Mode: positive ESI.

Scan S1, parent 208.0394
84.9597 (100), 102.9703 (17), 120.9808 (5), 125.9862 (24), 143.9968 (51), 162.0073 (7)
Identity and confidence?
Likely calcium adduct ion: CaC7H10N3O2+. tR 0.3 min.

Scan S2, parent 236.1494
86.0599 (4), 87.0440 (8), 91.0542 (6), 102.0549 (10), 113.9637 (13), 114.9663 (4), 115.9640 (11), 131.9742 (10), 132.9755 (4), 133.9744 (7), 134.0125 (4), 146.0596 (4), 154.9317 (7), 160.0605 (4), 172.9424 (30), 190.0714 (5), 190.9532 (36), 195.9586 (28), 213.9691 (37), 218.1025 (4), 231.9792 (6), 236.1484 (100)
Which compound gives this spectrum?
Best ion formula, uncertain: C10H22NO5+. A better scan would help confirm this. Much of the strong signal is not assigned to this ion. tR 0.4 min.

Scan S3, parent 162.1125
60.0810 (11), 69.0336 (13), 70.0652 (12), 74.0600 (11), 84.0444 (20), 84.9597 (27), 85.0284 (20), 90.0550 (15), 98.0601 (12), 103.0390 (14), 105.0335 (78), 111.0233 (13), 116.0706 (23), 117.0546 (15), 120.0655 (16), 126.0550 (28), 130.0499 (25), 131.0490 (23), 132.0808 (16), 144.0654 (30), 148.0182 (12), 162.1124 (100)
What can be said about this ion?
Best ion formula, uncertain: C7H16NO3+. tR 0.4 min.

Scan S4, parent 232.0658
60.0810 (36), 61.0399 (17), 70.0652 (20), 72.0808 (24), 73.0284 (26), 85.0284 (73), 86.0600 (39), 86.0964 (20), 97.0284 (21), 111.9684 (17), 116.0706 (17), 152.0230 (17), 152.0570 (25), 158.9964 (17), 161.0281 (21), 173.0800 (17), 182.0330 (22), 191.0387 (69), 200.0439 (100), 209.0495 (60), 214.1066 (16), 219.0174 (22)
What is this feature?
Low-mass fragments fit 116.0706 C5H10NO2+, 97.0284 C5H5O2+, 86.0600 C4H8NO+, 85.0284 C4H5O2+, 73.0284 C3H5O2+, 72.0808 C4H10N+, 70.0652 C4H8N+, 60.0810 C3H10N+. Often a marker: 85.0284 (the acylcarnitine marker), 70.0652 (proline immonium); isomers are possible. Formula: undetermined. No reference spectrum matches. tR 0.3 min.

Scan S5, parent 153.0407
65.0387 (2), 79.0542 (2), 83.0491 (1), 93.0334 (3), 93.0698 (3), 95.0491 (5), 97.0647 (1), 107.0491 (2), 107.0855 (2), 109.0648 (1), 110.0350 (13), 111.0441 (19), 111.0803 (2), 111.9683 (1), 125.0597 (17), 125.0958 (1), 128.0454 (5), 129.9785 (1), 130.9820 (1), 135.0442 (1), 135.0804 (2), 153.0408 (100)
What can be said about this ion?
C5H5N4O2+; most likely C5H4N4O2 as [M+H]+. No structure assigned. tR 0.4 min.

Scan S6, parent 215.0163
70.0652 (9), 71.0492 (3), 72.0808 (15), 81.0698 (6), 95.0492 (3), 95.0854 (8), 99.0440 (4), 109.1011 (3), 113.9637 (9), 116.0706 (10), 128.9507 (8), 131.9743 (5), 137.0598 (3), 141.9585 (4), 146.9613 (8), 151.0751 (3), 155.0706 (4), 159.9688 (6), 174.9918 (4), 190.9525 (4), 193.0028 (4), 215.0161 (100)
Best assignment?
Formula: undetermined. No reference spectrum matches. tR 0.4 min.

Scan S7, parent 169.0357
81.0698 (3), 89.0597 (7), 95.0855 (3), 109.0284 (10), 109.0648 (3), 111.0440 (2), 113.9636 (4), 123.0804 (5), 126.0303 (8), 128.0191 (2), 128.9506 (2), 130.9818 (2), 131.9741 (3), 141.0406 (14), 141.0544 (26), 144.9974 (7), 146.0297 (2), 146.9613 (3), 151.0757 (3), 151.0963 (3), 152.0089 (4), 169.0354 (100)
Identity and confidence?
C5H5N4O3+; most likely C5H4N4O3 as [M+H]+. No structure assigned. tR 0.4 min.

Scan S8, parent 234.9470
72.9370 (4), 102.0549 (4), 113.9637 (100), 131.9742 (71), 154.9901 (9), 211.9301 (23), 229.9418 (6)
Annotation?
Reads as inorganic or metal-containing ion. tR 0.4 min.

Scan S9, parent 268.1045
136.0618 (100, C5H6N5+ protonated adenine), 137.0459 (11, C5H5N4O+), 152.0568 (3), 268.1032 (15, C10H14N5O4+ precursor)
Best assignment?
[M+H]+ of C10H13N5O4, probably Adenosine, Nc1ncnc2c1ncn2C1OC(CO)C(O)C1O. tR 0.3 min.
Ranked candidates for C10H13N5O4 [M+H]+: Adenosine, Nc1ncnc2c1ncn2C1OC(CO)C(O)C1O (0.78) | not listed (0.22)

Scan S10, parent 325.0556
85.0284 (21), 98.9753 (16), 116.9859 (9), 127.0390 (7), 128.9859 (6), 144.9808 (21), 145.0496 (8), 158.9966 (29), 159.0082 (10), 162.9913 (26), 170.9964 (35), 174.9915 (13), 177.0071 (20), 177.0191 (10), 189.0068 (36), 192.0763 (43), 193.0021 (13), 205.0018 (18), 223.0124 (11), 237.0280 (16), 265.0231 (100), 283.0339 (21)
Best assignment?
Low-mass fragments fit 145.0496 C6H9O4+, 127.0390 C6H7O3+, 85.0284 C4H5O2+. Formula: undetermined. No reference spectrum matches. tR 0.3 min.

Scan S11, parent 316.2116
85.0648 (4, C5H9O+), 98.9753 (3), 114.0662 (3), 149.0597 (4, C9H9O2+), 150.0632 (4), 158.9964 (5), 159.0652 (12, C7H11O4+), 170.9963 (5), 172.9529 (6), 176.0918 (17, C7H14NO4+), 177.0064 (4), 189.0071 (5), 196.9525 (6), 214.9635 (23), 216.1230 (66, C10H18NO4+), 217.1265 (5), 226.9643 (3), 237.0278 (3), 244.9688 (5), 257.1109 (4), 274.9761 (5), 316.2117 (100, C16H30NO5+ precursor)
What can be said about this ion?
C16H30NO5+; most likely C16H29NO5 as [M+H]+. No structure assigned. tR 0.3 min.
Ranked candidates for C16H29NO5 [M+H]+: COC(=O)CCC(=O)OCCN1C(C)(C)CC(O)CC1(C)C (0.15) | C=C(CC(=O)OC)OOCCN1C(C)(C)CC(O)CC1(C)C (0.09) | not listed (0.76)

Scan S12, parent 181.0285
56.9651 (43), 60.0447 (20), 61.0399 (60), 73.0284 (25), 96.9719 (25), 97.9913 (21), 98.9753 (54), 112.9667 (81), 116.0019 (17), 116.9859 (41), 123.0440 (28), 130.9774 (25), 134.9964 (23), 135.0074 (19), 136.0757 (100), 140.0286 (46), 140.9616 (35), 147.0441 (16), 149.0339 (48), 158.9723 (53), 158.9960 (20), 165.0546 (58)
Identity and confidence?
Neutral losses: C5H8 to 112.9667. Low-mass fragments fit 73.0284 C3H5O2+, 60.0447 C2H6NO+. Formula: undetermined. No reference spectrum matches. tR 0.3 min.

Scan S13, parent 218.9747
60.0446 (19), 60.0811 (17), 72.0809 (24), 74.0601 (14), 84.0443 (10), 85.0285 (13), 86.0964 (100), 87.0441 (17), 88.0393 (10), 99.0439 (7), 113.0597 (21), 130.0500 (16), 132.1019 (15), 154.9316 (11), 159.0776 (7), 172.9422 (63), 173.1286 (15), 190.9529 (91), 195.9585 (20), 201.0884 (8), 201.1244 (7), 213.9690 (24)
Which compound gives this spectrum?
Formula: undetermined. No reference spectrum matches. tR 0.4 min.

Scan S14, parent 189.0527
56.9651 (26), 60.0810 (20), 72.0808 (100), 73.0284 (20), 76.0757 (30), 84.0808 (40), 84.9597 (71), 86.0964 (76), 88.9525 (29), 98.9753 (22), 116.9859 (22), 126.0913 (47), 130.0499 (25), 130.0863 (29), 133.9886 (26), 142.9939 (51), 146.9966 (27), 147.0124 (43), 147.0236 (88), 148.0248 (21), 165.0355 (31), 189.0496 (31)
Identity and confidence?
Low-mass fragments fit 84.0808 C5H10N+, 73.0284 C3H5O2+, 72.0808 C4H10N+, 60.0810 C3H10N+. Often a marker: 84.0808 (lysine or pipecolate immonium); isomers are possible. Formula: undetermined. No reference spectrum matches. tR 0.3 min.

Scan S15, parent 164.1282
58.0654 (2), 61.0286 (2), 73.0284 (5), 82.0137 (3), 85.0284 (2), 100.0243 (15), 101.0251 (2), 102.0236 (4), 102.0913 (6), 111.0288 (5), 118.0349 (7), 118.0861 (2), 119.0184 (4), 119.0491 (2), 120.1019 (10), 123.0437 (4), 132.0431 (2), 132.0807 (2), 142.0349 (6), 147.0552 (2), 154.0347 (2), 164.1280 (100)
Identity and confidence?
Best ion formula, uncertain: C7H18NO3+. tR 0.3 min.

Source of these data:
Source given for the study: built environment
Acquired on: Q Exactive
Setting: research building
Surface location: floor_lab
Material: linoleum surface swab
Extract: 50% ethanol
Method: C18 positive ESI Q Exactive Plus
Data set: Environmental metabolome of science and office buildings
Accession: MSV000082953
